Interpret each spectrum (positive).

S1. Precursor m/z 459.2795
(87.0441 6) = C4H7O2+
(89.0591 100) = C4H9O2+
(107.0701 7) = C4H11O3+
(130.0861 4)
(133.0853 90) = C6H13O3+
(146.0811 4)
(152.0572 5)
(177.1113 12) = C8H17O4+
(212.1041 3)
(230.1134 4)
(240.0987 4)
(296.0999 6)
(297.1021 13)
Call: [M+H]+ of C20H42O11; best candidate, uncertain: decaethylene glycol, OCCOCCOCCOCCOCCOCCOCCOCCOCCOCCO. Likely class: Organooxygen compounds. Estimated probability 0.69. Retention time: 0.8 min.
Candidates for C20H42O11 [M+H]+, with the chance of each: decaethylene glycol, OCCOCCOCCOCCOCCOCCOCCOCCOCCOCCO: 0.69; not listed: 0.31

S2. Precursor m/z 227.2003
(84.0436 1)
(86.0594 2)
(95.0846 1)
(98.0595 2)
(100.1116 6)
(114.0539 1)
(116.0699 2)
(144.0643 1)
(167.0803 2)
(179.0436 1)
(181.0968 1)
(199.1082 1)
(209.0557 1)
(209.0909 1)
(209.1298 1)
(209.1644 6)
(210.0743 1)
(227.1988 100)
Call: Small ions: 95.0846 C7H11+. Retention time: 0.8 min.

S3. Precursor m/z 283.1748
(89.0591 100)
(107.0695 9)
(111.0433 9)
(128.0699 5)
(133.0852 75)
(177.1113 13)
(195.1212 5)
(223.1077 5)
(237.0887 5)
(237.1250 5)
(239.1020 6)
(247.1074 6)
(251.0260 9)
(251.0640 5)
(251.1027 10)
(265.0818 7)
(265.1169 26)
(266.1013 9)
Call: Tentative formulas, best first: C12H27O7+ 0.59. If right, neutral C12H26O7, [M+H]+. Assuming C12H27O7+: assigned ions: 195.1212 C8H19O5+, 177.1113 C8H17O4+, 133.0852 C6H13O3+, 111.0433 C6H7O2+, 107.0695 C4H11O3+, 89.0591 C4H9O2+. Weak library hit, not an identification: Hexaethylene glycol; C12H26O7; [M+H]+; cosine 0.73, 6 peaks. Retention time: 1.5 min.

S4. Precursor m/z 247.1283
(116.0699 11) = C5H10NO2+ loss of C5H9NO3
(144.0648 26) = C6H10NO3+ loss of C4H9NO2
(155.0808 6) = C7H11N2O2+ loss of C3H8O3
(158.0804 6) = C7H12NO3+ loss of C3H7NO2
(159.0643 4) = C7H11O4+ loss of C3H8N2O
(176.0911 100) = C7H14NO4+ loss of C3H5NO
(187.1071 12) = C8H15N2O3+ loss of C2H4O2
(198.0753 5) = C9H12NO4+ loss of CH7NO
(215.1019 4) = C9H15N2O4+ loss of CH4O
Call: [M+H]+ of C10H18N2O5; a weak lead is dimethyl (2R)-2-[[(2S)-2-aminopropanoyl]amino]pentanedioate, COC(=O)CCC(NC(=O)C(C)N)C(=O)OC or something close to it. Likely class: Carboxylic acids and derivatives. Estimated probability 0.63. Retention time: 1.5 min.
Candidates for C10H18N2O5 [M+H]+, with the chance of each: dimethyl (2R)-2-[[(2S)-2-aminopropanoyl]amino]pentanedioate, COC(=O)CCC(NC(=O)C(C)N)C(=O)OC: 0.63; not listed: 0.37

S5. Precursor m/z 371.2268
(87.0434 5) = C4H7O2+
(89.0591 100) = C4H9O2+
(107.0697 10) = C4H11O3+
(130.0857 3)
(133.0853 95) = C6H13O3+
(177.1115 15) = C8H17O4+ loss of C8H18O5
(307.1281 3)
(335.1229 4)
(353.1408 8)
(353.1708 9)
Call: [M+H]+ of C16H34O9; best candidate, uncertain: Octaethylene glycol, OCCOCCOCCOCCOCCOCCOCCOCCO. Likely class: Organooxygen compounds. Estimated probability 0.55. Retention time: 2.0 min.
Candidates for C16H34O9 [M+H]+, with the chance of each: Octaethylene glycol, OCCOCCOCCOCCOCCOCCOCCOCCO: 0.55; not listed: 0.45

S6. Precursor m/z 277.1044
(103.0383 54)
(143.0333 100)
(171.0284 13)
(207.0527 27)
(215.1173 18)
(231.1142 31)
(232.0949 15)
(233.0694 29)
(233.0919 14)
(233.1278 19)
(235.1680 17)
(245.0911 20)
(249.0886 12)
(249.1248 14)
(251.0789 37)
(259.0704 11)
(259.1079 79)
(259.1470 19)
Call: The ion is C10H22KO6+. This ion alone may not settle the call. Retention time: 2.2 min.

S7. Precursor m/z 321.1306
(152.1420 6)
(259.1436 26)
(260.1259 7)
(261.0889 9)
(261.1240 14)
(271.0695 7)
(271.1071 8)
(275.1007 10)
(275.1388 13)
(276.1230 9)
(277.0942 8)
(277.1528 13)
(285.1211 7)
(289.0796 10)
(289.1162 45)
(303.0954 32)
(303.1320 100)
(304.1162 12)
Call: The ion is C12H26KO7+. This ion alone may not settle the call. Retention time: 2.7 min.

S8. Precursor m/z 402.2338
(70.0650 11) = C4H8N+
(86.0962 15) = C5H12N+
(129.0653 18) = C5H9N2O2+
(146.1173 24) = C7H16NO2+
(169.1334 15) = C9H17N2O+
(183.1495 14)
(197.1273 17) = C10H17N2O2+
(211.1189 17) = C11H17NO3+•
(212.1030 11) = C11H16O4+•
(239.1124 26) = C10H15N4O3+ loss of C7H17NO3
(240.0968 23) = C10H14N3O4+ loss of C7H18N2O2
(285.1805 14)
(289.1756 19)
(303.1899 100) = C14H27N2O5+ loss of C3H5N3O
(367.1961 11) = C17H27N4O5+ loss of H2O + NH3
(384.1463 23)
(384.2251 13)
(402.2281 85) = C17H32N5O6+ (precursor)
Call: Tentative composition C17H32N5O6+. Estimated probability 0.51. Retention time: 3.0 min.

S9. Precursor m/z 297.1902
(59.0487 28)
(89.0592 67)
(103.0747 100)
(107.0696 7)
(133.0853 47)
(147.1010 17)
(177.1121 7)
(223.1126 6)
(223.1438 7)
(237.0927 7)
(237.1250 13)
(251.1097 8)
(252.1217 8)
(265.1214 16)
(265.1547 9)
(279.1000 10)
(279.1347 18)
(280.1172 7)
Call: Small ions: 147.1010 C7H15O3+, 133.0853 C6H13O3+, 107.0696 C4H11O3+, 103.0747 C5H11O2+, 89.0592 C4H9O2+, 59.0487 C3H7O+. Tentative formulas, best first: C13H29O7+ 0.43. Retention time: 3.3 min.

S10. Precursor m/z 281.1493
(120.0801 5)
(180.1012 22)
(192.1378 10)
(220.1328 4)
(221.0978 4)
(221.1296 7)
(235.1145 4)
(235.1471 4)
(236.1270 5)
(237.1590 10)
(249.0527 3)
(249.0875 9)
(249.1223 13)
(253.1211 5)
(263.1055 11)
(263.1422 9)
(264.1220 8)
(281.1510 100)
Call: Mass differences fit NH3 to 264.1220, CH4O to 249.1223, CO2 to 237.1590, CH3NO to 236.1270. Small ions: 120.0801 C8H10N+. Retention time: 3.4 min.

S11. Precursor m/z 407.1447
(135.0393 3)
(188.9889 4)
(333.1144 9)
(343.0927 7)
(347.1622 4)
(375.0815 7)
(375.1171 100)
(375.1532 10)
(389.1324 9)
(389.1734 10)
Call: Mass differences fit CH4O to 375.1171. Tentative formulas, best first: C19H23N2O8+ 0.56. If right, neutral C19H22N2O8, [M+H]+. Assuming C19H23N2O8+: fragment formulas: 389.1324 C19H21N2O7+, 375.1171 C18H19N2O7+. Retention time: 3.4 min.

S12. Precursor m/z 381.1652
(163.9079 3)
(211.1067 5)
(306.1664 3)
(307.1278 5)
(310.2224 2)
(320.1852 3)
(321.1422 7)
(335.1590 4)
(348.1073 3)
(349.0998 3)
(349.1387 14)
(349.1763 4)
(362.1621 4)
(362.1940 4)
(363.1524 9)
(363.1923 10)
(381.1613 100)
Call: Mass differences fit H2O to 363.1524, CH4O to 349.1387, CH2O2 to 335.1590, C2H4O2 to 321.1422. Retention time: 3.5 min.

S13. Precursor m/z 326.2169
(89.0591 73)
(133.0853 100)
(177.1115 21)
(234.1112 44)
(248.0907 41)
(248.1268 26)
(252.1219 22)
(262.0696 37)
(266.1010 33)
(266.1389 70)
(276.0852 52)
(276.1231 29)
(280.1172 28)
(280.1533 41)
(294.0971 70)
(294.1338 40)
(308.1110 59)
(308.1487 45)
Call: Tentative composition C14H32NO7+. Retention time: 3.7 min.

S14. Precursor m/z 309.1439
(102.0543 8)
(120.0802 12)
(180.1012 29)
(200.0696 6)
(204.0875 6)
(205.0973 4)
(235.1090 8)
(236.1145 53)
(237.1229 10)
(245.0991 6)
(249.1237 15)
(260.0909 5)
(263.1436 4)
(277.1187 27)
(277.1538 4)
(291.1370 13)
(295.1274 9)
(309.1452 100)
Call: Mass differences fit C5H7NO3 to 180.1012. Small ions: 120.0802 C8H10N+, 102.0543 C4H8NO2+. Retention time: 3.8 min.

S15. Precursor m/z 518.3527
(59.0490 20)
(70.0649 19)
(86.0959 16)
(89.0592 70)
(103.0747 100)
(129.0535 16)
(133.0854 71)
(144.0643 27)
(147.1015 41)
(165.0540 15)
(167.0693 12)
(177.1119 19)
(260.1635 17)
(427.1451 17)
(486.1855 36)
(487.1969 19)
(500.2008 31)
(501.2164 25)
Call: Small ions: 144.0643 C6H10NO3+, 133.0854 C6H13O3+, 129.0535 C6H9O3+, 103.0747 C5H11O2+, 89.0592 C4H9O2+, 86.0959 C5H12N+, 70.0649 C4H8N+, 59.0490 C3H7O+. Retention time: 4.3 min.

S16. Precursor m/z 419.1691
(299.1266 4) = C18H19O4+ loss of C4H8O4
(313.1419 5) = C19H21O4+ loss of C3H6O4
(313.1775 3) = C20H25O3+ loss of C2H2O5
(327.1211 4) = C19H19O5+ loss of C3H8O3
(327.1571 4) = C20H23O4+ loss of C2H4O4
(341.1361 4) = C20H21O5+ loss of C2H6O3
(341.1731 4) = C21H25O4+ loss of CH2O4
(345.1376 4)
(345.1731 3)
(359.1475 5) = C20H23O6+ loss of C2H4O2
(359.1843 3)
(373.1624 3) = C21H25O6+ loss of CH2O2
(373.2017 3)
(375.1750 3)
(387.1404 6) = C21H23O7+ loss of CH4O
(401.1533 5)
(401.1984 3)
(419.1659 100) = C22H27O8+ (precursor)
Call: Tentative composition C22H27O8+. Estimated probability 0.88. Retention time: 6.2 min.

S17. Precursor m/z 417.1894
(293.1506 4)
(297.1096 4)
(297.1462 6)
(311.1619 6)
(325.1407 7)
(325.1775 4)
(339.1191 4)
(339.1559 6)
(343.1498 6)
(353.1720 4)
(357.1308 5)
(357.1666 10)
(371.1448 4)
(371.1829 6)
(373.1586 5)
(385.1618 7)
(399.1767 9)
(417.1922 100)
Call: Mass differences fit H2O to 399.1767, CH4O to 385.1618, CH2O2 to 371.1829, C2H4O2 to 357.1666. Retention time: 6.9 min.

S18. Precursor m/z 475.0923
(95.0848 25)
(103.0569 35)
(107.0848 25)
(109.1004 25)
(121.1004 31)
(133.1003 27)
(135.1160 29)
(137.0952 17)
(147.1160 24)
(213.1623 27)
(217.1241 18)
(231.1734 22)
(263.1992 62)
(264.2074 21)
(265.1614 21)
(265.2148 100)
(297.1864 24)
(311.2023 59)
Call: Small ions: 147.1160 C11H15+, 137.0952 C9H13O+, 135.1160 C10H15+, 133.1003 C10H13+, 121.1004 C9H13+, 109.1004 C8H13+, 107.0848 C8H11+, 95.0848 C7H11+. Retention time: 7.1 min.

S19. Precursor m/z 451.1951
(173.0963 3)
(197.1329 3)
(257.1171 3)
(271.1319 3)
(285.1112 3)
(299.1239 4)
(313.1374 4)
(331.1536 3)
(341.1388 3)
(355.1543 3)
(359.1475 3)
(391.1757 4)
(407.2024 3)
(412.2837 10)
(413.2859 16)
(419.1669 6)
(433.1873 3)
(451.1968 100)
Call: Mass differences fit CH4O to 419.1669, C6H12O6 to 271.1319. Retention time: 7.2 min.

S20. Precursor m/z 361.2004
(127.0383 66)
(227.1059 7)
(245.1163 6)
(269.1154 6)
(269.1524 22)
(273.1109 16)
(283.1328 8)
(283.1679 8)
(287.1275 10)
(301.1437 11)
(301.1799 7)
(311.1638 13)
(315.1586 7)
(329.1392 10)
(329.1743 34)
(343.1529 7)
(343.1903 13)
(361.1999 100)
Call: The ion is C21H29O5+. Retention time: 7.5 min.

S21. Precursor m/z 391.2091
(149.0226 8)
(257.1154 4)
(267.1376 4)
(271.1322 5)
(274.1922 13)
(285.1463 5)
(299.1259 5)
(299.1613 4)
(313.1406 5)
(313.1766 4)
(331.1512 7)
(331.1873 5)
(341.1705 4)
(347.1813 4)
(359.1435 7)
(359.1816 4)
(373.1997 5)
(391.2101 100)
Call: Mass differences fit CH4O to 359.1816, C2H4O2 to 331.1873. Retention time: 7.9 min.

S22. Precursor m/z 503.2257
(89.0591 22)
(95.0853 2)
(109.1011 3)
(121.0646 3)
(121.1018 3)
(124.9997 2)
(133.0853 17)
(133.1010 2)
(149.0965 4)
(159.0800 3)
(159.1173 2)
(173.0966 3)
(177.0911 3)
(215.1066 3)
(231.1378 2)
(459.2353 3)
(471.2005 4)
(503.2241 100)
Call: Mass differences fit CO2 to 459.2353. Small ions: 133.1010 C10H13+, 133.0853 C6H13O3+, 121.0646 C8H9O+, 109.1011 C8H13+, 95.0853 C7H11+, 89.0591 C4H9O2+. Retention time: 8.3 min.

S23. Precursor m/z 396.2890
(94.0644 8) = C6H8N+
(96.0801 22) = C6H10N+
(121.0640 6) = C8H9O+
(121.1004 7) = C9H13+
(133.1001 4) = C10H13+
(136.0747 17) = C8H10NO+
(147.1160 5) = C11H15+
(188.1060 10) = C12H14NO+
(189.1625 5) = C14H21+
(269.1888 7) = C19H25O+ loss of C7H13NO
(283.2034 5) = C20H27O+ loss of C6H11NO
(284.1986 4) = C19H26NO+ loss of C7H12O
(346.2713 4) = C22H36NO2+ loss of C4H2
(378.1713 4)
(378.2735 26)
(383.9973 16)
(385.0013 10)
(396.2866 100) = C26H38NO2+ (precursor)
Call: Tentative composition C26H38NO2+. Estimated probability 0.83. Retention time: 8.4 min.

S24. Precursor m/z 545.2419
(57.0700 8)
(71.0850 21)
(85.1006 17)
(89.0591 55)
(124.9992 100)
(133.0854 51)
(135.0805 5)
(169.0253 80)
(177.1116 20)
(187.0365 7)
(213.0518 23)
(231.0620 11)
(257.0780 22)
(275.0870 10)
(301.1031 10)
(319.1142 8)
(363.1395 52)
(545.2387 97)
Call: Small ions: 133.0854 C6H13O3+, 89.0591 C4H9O2+, 85.1006 C6H13+, 71.0850 C5H11+, 57.0700 C4H9+. Retention time: 8.8 min.

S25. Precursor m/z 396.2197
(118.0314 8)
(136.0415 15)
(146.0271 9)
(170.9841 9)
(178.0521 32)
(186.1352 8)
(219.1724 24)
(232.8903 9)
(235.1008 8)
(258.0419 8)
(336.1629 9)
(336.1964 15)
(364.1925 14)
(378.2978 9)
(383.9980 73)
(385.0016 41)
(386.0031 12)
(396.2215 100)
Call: Tentative composition C21H34NO4S+. Retention time: 8.9 min.

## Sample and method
Source given for the study: environmental samples
Mass spectrometer: LTQ Orbitrap Elite
Material: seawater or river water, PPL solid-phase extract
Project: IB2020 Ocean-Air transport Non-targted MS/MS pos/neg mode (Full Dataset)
